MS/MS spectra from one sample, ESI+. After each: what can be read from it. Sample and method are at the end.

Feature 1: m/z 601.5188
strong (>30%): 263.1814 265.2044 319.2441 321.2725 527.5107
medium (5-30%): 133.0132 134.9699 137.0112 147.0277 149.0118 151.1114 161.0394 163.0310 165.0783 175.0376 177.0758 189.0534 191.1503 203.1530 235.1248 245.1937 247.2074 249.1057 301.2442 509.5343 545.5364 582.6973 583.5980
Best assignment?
Tentative composition C39H69O4+. A better scan would help confirm this. RT = 4003 s

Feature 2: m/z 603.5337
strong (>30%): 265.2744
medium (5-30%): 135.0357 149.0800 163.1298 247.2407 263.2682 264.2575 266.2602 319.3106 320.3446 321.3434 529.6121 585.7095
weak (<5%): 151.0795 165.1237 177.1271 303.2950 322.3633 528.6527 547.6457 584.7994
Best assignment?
Ion formula C39H71O4+; adduct and structure open. A better scan would help confirm this. RT = 4002 s

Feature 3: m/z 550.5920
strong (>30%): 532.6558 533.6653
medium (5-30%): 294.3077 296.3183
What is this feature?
Ion formula C37H76NO+; adduct and structure open. A better scan would help confirm this. RT = 4007 s

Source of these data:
Organism: Homo sapiens
MS platform: LTQ Orbitrap Velos
Method: lipidomics, positive mode
Time: 0 hours
Material: Calu-3 2B4 cells
Treatment: icMERS-CoV infection
Dataset: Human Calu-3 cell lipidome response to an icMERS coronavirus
